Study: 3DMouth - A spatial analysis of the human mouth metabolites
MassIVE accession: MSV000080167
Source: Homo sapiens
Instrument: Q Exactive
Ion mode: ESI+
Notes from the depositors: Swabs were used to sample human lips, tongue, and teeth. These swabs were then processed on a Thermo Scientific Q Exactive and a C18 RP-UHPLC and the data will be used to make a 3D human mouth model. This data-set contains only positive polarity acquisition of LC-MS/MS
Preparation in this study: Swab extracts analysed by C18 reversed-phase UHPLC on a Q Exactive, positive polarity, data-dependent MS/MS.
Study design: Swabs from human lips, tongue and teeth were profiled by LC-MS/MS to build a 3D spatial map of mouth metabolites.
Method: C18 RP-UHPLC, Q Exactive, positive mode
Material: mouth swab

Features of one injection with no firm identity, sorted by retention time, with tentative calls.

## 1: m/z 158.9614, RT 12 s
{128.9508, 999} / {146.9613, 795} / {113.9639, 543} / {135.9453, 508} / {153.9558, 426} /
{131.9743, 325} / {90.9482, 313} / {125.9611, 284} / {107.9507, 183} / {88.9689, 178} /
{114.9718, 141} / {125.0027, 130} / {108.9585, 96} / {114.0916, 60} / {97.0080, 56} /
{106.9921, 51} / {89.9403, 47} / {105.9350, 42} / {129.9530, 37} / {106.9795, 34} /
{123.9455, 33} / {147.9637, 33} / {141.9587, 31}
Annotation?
Likely inorganic or metal-containing ion. (p = 0.80)

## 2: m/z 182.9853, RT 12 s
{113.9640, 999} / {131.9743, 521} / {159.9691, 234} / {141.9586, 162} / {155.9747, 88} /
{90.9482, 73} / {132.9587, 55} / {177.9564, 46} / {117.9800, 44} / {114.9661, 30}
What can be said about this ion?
Likely inorganic or metal-containing ion. (p = 0.80)

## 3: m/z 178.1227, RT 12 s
{178.1226, 999} "C11H16NO+ precursor" / {119.0494, 474} "C8H7O+" / {91.0547, 152} "C7H7+" / {155.9748, 149} / {174.9849, 117} /
{120.0529, 52} / {172.9528, 41} / {88.0229, 33} / {132.1038, 31} / {132.9602, 30} /
{141.9608, 26} / {131.9757, 23} / {137.9660, 23} / {102.9495, 22} / {156.9768, 20} /
{121.0663, 18} / {114.9494, 17}
Best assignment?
Best ion formula, uncertain: C11H16NO+. (p = 0.87)

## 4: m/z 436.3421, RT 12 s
{149.0233, 999} "C8H5O3+" / {155.0706, 341} / {156.0762, 219} / {167.0365, 191} / {157.0769, 83} /
{150.0283, 77} / {130.9500, 42}
What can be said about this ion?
Likely formula C26H42O4 ([M+NH4]+, ion C26H46NO4+). A better scan would help confirm this. (p = 0.78).
Structure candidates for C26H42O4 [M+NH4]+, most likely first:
- Dinonyl phthalate, CCCCCCCCCOC(=O)c1ccccc1C(=O)OCCCCCCCCC (0.07)
- dinonan-2-yl benzene-1,3-dicarboxylate, CCCCCCCC(C)OC(=O)c1cccc(C(=O)OC(C)CCCCCCC)c1 (0.03)
- none of these (0.90)

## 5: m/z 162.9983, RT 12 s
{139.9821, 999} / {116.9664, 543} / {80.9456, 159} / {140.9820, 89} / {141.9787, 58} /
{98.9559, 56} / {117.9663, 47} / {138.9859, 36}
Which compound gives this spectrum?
Likely inorganic or metal-containing ion. (p = 0.80)

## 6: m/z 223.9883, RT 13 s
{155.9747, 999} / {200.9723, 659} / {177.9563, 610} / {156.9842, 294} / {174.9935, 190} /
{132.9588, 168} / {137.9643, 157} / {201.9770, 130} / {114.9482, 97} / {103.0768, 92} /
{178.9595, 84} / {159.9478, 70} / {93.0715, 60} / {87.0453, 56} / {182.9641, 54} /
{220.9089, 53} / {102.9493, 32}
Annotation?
Likely inorganic or metal-containing ion. (p = 0.80)

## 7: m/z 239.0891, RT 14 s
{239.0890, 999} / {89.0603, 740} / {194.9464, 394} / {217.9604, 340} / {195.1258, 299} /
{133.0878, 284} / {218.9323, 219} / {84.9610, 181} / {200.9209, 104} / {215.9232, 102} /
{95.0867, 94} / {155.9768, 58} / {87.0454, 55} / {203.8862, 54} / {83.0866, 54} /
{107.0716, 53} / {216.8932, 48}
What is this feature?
Ion formula C10H16NaO5+; adduct and structure open. Another ion of the same compound would help confirm this. Some main peaks are unassigned, so the spectrum may be mixed.

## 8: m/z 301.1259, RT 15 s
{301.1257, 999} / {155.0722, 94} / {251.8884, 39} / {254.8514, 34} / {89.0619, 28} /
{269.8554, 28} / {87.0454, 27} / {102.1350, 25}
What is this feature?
Best ion formula, uncertain: C12H22NaO7+. A better scan would help confirm this.

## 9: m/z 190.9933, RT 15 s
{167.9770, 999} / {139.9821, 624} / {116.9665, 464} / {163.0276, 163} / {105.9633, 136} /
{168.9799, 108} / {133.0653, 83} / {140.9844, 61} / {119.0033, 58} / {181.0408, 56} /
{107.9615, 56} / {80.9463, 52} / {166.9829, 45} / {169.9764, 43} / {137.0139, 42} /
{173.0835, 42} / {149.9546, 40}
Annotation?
Likely inorganic or metal-containing ion. (p = 0.80)

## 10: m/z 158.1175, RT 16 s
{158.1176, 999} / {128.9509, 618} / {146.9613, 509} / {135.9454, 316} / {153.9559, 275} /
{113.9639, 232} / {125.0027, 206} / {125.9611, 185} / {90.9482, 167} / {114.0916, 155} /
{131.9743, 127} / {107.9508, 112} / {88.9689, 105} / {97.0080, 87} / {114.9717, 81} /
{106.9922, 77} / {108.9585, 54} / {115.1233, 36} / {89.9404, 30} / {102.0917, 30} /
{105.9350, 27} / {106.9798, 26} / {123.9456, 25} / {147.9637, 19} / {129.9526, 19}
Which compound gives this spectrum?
Ion formula C8H16NO2+; adduct and structure open. A better scan would help confirm this. Some main peaks are unassigned, so the spectrum may be mixed.

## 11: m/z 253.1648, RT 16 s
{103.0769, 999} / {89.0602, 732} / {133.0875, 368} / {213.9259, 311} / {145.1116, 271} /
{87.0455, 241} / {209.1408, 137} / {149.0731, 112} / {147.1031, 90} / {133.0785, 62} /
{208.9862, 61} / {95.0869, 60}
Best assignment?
Ion formula C11H25O6+; adduct and structure open. A better scan would help confirm this. Some main peaks are unassigned, so the spectrum may be mixed.

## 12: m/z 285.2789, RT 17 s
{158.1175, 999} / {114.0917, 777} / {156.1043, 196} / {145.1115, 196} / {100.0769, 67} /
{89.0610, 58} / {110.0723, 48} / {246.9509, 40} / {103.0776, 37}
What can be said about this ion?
Best ion formula, uncertain: C18H37O2+. Some main peaks are unassigned, so the spectrum may be mixed.

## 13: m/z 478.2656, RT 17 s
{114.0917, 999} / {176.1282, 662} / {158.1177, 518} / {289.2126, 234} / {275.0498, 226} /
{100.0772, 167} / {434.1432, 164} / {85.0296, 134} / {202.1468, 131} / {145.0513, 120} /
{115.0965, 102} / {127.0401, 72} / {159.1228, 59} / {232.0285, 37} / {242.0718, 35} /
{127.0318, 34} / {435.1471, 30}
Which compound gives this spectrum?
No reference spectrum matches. Formula: undetermined. By mass alone: 127.0401 C6H7O3+, 114.0917 C6H12NO+.

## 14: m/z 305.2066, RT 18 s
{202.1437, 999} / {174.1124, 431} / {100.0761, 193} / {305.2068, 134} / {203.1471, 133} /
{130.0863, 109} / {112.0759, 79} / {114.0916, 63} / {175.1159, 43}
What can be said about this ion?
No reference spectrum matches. Tentative formulas, best first: C14H29N2O5+ (score 0.67, explains 81%). If right, neutral C14H28N2O5, [M+H]+. Assuming C14H29N2O5+: main product ions: 202.1437 C10H20NO3+, 174.1124 C8H16NO3+, 130.0863 C6H12NO2+, 114.0916 C6H12NO+, 112.0759 C6H10NO+, 100.0761 C5H10NO+.

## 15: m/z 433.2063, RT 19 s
{155.0702, 999} / {433.2067, 317} "C20H33O10+ precursor" / {173.0808, 208} "C8H13O4+" / {111.0443, 156} "C6H7O2+" / {217.1070, 153} "C10H17O5+" /
{156.0736, 100} / {389.1801, 85} "C18H29O9+" / {114.0916, 79} / {83.0497, 71} "C5H7O+" / {129.0547, 45} "C6H9O3+" /
{127.0755, 43} "C7H11O2+" / {173.1284, 35} / {158.1176, 34}
Best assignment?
[M+H]+ of C20H32O10; best candidate, uncertain: 1,4,7,14,17,20-hexaoxacyclohexacosane-8,13,21,26-tetrone, O=C1CCCCC(=O)OCCOCCOC(=O)CCCCC(=O)OCCOCCO1. Class: Carboxylic acids and derivatives. (p = 0.67).
Structure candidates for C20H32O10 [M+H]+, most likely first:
- 1,4,7,14,17,20-hexaoxacyclohexacosane-8,13,21,26-tetrone, O=C1CCCCC(=O)OCCOCCOC(=O)CCCCC(=O)OCCOCCO1 (0.67)
- none of these (0.33)

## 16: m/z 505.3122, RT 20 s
{158.1176, 999} "C8H16NO2+" / {114.0916, 451} "C6H12NO+" / {505.3118, 290} "C24H45N2O9+ precursor" / {155.0702, 250} / {261.1333, 146} "C12H21O6+" /
{159.1210, 100} / {289.2119, 96} "C14H29N2O4+" / {173.0809, 89} "C8H13O4+" / {111.0443, 31} / {176.1279, 30}
Best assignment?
Best ion formula, uncertain: C24H45N2O9+. (p = 0.50)

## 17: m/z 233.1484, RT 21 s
{130.0864, 999} "C6H12NO2+" / {233.1496, 301} "C10H21N2O4+ precursor" / {113.0838, 261} / {114.0919, 186} "C6H12NO+" / {131.0899, 75} /
{102.0918, 67} "C5H12NO+" / {100.0761, 58} "C5H10NO+" / {158.1175, 32} / {132.1019, 31}
Which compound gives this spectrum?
Likely formula C10H20N2O4 ([M+H]+, ion C10H21N2O4+). (p = 0.88).
Structure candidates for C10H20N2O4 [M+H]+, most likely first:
- [O-][N+]1(CC[N+]2([O-])CCOCC2)CCOCC1 (in silico) (0.12)
- none of these (0.88)

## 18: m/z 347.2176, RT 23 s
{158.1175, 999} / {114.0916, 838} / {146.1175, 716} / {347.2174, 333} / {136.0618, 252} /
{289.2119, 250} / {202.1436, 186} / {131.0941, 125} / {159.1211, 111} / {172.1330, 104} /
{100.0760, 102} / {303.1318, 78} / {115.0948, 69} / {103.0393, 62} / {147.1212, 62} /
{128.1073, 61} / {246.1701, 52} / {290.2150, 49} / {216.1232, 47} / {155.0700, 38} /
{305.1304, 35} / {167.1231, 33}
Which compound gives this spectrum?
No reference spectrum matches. Tentative formulas, best first: C16H31N2O6+ (score 0.45, explains 74%). By mass alone: 103.0393 C4H7O3+, 100.0760 C5H10NO+.

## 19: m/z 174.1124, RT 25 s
{174.1125, 999} "C8H16NO3+ precursor" / {114.0916, 579} "C6H12NO+" / {100.0761, 225} "C5H10NO+" / {103.0393, 110} "C4H7O3+" / {102.0917, 86} "C5H12NO+" /
{158.1175, 79} / {152.0992, 57} / {84.9603, 51} / {144.1018, 45} "C7H14NO2+" / {115.0946, 40} /
{130.0864, 40} "C6H12NO2+" / {165.0070, 37} / {111.0443, 37} "C6H7O2+" / {84.0449, 36} "C4H6NO+" / {128.9508, 35} /
{132.1020, 34} "C6H14NO2+" / {155.0701, 34} / {100.9914, 33} / {119.0018, 30} / {101.0601, 29} "C5H9O2+" /
{146.9611, 28} / {84.0813, 27} "C5H10N+" / {87.0446, 25} "C4H7O2+" / {112.0759, 24} "C6H10NO+" / {87.0684, 22} /
{116.0708, 21} / {88.0761, 21} / {123.9455, 21}
Best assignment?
Likely formula C8H15NO3 ([M+H]+, ion C8H16NO3+). (p = 0.85)
